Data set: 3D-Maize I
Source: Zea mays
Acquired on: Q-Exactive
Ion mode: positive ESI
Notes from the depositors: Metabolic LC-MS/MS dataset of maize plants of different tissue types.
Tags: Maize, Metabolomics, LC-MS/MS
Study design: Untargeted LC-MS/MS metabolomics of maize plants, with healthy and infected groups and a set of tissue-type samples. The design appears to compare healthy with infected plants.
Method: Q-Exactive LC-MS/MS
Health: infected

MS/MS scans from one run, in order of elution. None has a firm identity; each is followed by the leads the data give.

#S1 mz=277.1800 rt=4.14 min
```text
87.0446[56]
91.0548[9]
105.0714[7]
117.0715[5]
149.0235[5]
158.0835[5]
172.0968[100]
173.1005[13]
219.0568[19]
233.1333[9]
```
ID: Tentative composition C17H25O3+. The call may need more than this one scan. Much of the strong signal is not assigned to this ion.

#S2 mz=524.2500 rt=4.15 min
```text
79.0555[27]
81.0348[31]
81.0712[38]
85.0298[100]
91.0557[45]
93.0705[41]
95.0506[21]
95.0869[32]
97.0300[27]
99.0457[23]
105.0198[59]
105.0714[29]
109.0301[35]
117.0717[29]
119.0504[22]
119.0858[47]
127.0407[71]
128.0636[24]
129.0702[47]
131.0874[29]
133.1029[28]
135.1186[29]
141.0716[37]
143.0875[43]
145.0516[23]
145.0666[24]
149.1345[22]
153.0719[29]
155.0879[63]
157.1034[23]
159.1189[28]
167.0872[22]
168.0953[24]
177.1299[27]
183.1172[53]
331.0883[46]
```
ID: Main product ions: 183.1172 C14H15+, 129.0702 C10H9+, 119.0858 C9H11+, 119.0504 C8H7O+, 93.0705 C7H9+. Ion formula C26H38NO10+; adduct and structure open.

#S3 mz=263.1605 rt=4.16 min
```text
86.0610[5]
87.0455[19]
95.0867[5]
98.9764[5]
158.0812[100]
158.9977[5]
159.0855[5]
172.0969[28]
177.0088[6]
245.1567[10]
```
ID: Precursor loses C3H9NO2 to 172.0969. Tentative composition C11H23N2O5+. A better scan would help confirm this.

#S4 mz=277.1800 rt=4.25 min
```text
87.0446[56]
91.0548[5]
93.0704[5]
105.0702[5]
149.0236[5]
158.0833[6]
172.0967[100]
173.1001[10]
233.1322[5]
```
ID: Tentative composition C17H25O3+. A better scan would help confirm this. Much of the strong signal is not assigned to this ion.

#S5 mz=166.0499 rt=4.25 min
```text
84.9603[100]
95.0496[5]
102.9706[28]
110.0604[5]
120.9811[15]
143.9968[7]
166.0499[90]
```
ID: Likely calcium adduct ion: CaC2H12N3O3+.

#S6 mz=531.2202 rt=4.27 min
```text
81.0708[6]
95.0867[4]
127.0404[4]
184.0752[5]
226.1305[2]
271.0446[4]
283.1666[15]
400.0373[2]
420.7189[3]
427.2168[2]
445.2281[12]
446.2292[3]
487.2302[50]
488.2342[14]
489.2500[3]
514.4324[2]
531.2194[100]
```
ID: Precursor loses CO2 to 487.2302. Main product ions: 487.2302 C25H36NaO8+, 283.1666 C17H24NaO2+, 81.0708 C6H9+. Tentative composition C26H36NaO10+.

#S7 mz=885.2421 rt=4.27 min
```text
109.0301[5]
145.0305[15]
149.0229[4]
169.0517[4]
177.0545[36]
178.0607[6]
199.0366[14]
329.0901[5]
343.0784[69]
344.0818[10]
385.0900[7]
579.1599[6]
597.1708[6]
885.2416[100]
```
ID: Main product ions: 385.0900 C18H18NaO8+, 343.0784 C16H16NaO7+, 199.0366 C10H8NaO3+, 177.0545 C10H9O3+. [M+Na]+ of C40H46O21; a weak lead is COc1cc(C=CC(=O)OCC2OC(COC(C)=O)(OC3OC(COC(C)=O)C(O)C(OC(C)=O)C3OC(C)=O)C(OC(=O)C=Cc3ccc(O)c(OC)c3)C2O)ccc1O or something close to it. Likely class: Carboxylic acids and derivatives.
Chance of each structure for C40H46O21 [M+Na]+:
COc1cc(C=CC(=O)OCC2OC(COC(C)=O)(OC3OC(COC(C)=O)C(OC(C)=O)C(O)C3OC(C)=O)C(OC(=O)C=Cc3ccc(O)c(OC)c3)C2O)ccc1O: 30%
COc1cc(C=CC(=O)OCC2OC(COC(C)=O)(OC3OC(COC(C)=O)C(O)C(OC(C)=O)C3OC(C)=O)C(OC(=O)C=Cc3ccc(O)c(OC)c3)C2O)ccc1O: 19%
COc1cc(C=CC(=O)OCC2OC(COC(C)=O)(OC3OC(COC(C)=O)C(OC(C)=O)C(OC(C)=O)C3O)C(OC(=O)C=Cc3ccc(O)c(OC)c3)C2O)ccc1O: 12%
COc1cc(C=CC(=O)OCC2OC(CO)(OC3OC(COC(C)=O)C(OC(C)=O)C(OC(C)=O)C3OC(C)=O)C(OC(=O)C=Cc3ccc(O)c(OC)c3)C2O)ccc1O: 6%
other: 33%

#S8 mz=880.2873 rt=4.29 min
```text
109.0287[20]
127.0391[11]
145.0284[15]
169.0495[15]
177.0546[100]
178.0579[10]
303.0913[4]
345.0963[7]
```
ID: Fragments: 177.0546 C10H9O3+, 109.0287 C6H5O2+. [M+NH4]+ of C40H46O21; a weak lead is COc1cc(C=CC(=O)OCC2OC(COC(C)=O)(OC3OC(COC(C)=O)C(O)C(OC(C)=O)C3OC(C)=O)C(OC(=O)C=Cc3ccc(O)c(OC)c3)C2O)ccc1O or something close to it. Likely class: Carboxylic acids and derivatives.
Chance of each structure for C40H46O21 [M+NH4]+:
COc1cc(C=CC(=O)OCC2OC(COC(C)=O)(OC3OC(COC(C)=O)C(OC(C)=O)C(O)C3OC(C)=O)C(OC(=O)C=Cc3ccc(O)c(OC)c3)C2O)ccc1O: 30%
COc1cc(C=CC(=O)OCC2OC(COC(C)=O)(OC3OC(COC(C)=O)C(O)C(OC(C)=O)C3OC(C)=O)C(OC(=O)C=Cc3ccc(O)c(OC)c3)C2O)ccc1O: 19%
COc1cc(C=CC(=O)OCC2OC(COC(C)=O)(OC3OC(COC(C)=O)C(OC(C)=O)C(OC(C)=O)C3O)C(OC(=O)C=Cc3ccc(O)c(OC)c3)C2O)ccc1O: 9%
other: 42%
